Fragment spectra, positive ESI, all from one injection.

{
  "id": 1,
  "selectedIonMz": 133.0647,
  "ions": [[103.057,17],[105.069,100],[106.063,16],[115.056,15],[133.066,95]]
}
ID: Likely formula C9H8O ([M+H]+, ion C9H9O+). Observed at 208 s.
Peak formulas, by exact mass: 133.066 = C9H9O+ precursor; 105.069 = C8H9+ (CO lost)

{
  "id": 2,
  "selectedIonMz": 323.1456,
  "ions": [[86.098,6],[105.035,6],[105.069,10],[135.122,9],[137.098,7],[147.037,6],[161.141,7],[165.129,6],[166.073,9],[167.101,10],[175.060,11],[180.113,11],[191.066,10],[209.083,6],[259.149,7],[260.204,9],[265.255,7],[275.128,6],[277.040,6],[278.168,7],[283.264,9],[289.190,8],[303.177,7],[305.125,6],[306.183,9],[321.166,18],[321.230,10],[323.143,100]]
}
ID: By mass alone: 165.129 C11H17O+, 161.141 C6H17N4O+, 137.098 C9H13O+, 86.098 C5H12N+. Often a marker: 86.098 (leucine or isoleucine immonium); isomers are possible. No confident formula. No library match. Observed at 209 s.

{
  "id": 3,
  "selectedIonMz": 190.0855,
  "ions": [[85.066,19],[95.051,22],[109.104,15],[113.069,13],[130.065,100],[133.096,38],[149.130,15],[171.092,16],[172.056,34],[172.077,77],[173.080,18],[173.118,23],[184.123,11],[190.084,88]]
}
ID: Mass differences fit H2O to 172.077, C2H4O2 to 130.065. No confident formula. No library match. Observed at 211 s.

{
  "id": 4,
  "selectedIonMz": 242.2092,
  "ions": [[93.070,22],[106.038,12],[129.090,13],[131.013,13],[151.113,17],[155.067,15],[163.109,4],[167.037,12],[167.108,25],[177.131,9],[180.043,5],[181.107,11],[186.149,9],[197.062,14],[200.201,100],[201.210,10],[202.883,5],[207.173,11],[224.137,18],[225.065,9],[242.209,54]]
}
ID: Ion formula probably C14H28NO2+. A better scan would help confirm this. Observed at 214 s.
Ranked candidates for C14H27NO2 [M+H]+: N-(11-oxododecyl)acetamide, CC(=O)CCCCCCCCCCNC(C)=O: 0.13; N-(10-oxododecyl)acetamide, CCC(=O)CCCCCCCCCNC(C)=O: 0.06; N-(8-oxododecyl)acetamide, CCCCC(=O)CCCCCCCNC(C)=O: 0.03; not listed: 0.78
Peak formulas, by exact mass: 242.209 = C14H28NO2+ precursor; 207.173 = C14H23O+ (H2O + NH3 lost); 200.201 = C12H26NO+ (C2H2O lost); 186.149 = C10H20NO2+ (C4H8 lost); 129.090 = C7H13O2+; 93.070 = C7H9+

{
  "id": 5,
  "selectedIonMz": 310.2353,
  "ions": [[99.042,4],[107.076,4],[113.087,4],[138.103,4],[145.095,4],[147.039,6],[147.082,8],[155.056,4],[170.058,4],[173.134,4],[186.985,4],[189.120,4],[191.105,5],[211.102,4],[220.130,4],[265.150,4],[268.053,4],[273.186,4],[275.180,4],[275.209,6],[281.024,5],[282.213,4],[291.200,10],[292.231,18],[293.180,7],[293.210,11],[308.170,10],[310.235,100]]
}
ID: Ion formula probably C18H32NO3+. A better scan would help confirm this. Observed at 215 s.

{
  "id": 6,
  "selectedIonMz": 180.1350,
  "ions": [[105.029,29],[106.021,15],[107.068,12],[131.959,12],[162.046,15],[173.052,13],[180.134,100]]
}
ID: Ion formula probably C9H19NNaO+. This ion alone may not settle the call. Observed at 222 s.

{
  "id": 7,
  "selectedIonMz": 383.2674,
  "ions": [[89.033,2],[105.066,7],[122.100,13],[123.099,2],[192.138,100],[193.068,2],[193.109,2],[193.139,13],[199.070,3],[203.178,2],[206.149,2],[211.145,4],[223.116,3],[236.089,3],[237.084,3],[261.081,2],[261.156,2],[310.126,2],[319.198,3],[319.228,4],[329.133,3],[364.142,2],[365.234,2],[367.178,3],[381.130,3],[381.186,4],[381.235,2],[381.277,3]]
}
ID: Ion formula probably C24H35N2O2+. Observed at 230 s.
Peak formulas, by exact mass: 192.138 = C12H18NO+; 105.066 = C3H9N2O2+

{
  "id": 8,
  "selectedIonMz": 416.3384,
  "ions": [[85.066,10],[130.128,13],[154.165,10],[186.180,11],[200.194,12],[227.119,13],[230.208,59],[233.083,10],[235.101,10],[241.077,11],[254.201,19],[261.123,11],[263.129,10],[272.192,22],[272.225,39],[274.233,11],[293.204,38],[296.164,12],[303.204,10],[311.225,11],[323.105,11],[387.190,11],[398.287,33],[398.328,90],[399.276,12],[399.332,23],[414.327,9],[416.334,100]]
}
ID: Ion formula probably C23H46NO5+. A better scan would help confirm this. Observed at 256 s.

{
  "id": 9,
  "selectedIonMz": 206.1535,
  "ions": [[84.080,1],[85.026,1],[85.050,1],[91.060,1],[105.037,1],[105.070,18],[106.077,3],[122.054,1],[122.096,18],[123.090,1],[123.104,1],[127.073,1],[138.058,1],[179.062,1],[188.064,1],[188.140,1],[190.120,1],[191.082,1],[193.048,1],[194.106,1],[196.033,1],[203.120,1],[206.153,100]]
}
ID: Likely formula C13H19NO ([M+H]+, ion C13H20NO+). Class: Fatty Acyls. A better scan would help confirm this. Observed at 258 s.
Ranked candidates for C13H19NO [M+H]+: N-(2-phenylethyl)pentanamide, CCCCC(=O)NCCc1ccccc1: 0.17; 3-methyl-n-(2-phenylethyl)butanamide, CC(C)CC(=O)NCCc1ccccc1: 0.17; 2-Methylbutyric acid 2-phenylethylamide, CCC(C)C(=O)NCCc1ccccc1: 0.03; not listed: 0.63
Peak formulas, by exact mass: 206.153 = C13H20NO+ precursor; 122.096 = C8H12N+ (C5H8O lost); 105.070 = C8H9+

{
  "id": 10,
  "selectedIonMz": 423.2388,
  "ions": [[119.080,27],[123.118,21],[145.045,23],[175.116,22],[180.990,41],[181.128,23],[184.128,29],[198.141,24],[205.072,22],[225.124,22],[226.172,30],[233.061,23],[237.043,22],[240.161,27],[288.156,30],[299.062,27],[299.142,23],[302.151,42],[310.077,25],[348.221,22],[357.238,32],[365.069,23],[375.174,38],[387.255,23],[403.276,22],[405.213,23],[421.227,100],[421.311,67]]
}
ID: By mass alone: 123.118 C9H15+, 119.080 C4H11N2O2+. No confident formula. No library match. Observed at 272 s.

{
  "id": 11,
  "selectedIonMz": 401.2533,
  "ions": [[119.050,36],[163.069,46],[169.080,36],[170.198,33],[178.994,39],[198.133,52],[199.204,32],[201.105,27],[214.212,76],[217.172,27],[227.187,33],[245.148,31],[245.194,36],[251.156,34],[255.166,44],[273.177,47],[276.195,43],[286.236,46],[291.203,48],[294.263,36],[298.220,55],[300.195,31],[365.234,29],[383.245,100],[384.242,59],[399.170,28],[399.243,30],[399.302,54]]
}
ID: Ion formula probably C21H37O7+. A better scan would help confirm this. Some main peaks are unassigned, so the spectrum may be mixed. Observed at 272 s.

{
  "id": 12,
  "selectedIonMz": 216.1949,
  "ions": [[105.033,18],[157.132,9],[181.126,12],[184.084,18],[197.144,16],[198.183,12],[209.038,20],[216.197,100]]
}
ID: Ion formula probably C12H26NO2+. A better scan would help confirm this. Observed at 277 s.

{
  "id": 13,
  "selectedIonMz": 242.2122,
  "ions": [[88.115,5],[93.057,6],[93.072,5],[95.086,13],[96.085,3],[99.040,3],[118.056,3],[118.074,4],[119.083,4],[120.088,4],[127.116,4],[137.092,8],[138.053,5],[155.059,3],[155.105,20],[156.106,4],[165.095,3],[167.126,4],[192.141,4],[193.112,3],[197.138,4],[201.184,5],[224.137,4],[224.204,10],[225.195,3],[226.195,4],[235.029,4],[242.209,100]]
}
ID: Ion formula probably C14H28NO2+. Observed at 280 s.

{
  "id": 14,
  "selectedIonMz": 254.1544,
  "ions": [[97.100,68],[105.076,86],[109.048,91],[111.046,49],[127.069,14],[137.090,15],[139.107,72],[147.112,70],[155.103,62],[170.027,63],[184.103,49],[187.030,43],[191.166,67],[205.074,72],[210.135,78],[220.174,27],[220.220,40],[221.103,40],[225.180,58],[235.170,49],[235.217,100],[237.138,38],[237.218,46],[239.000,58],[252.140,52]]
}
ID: By mass alone: 97.100 C7H13+. No confident formula. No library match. Observed at 287 s.

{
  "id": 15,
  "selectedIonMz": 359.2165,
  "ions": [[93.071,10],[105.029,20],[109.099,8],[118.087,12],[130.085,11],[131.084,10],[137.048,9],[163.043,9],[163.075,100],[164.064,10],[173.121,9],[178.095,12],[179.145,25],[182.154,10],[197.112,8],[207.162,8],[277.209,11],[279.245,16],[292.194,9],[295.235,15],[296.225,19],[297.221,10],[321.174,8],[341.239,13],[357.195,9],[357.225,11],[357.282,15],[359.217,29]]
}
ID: By mass alone: 118.087 C5H12NO2+, 93.071 C7H9+. No confident formula. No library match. Observed at 294 s.

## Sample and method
Organism or sample type: Homo sapiens
MS platform: maXis
Preparation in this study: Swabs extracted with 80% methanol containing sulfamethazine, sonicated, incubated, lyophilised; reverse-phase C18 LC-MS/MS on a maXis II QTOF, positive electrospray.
Clinical group: deceased
Treatment: decomposition of donor body outdoors
Material: skin swab
Method: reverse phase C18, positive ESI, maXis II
Extract: 80% methanol
Dataset: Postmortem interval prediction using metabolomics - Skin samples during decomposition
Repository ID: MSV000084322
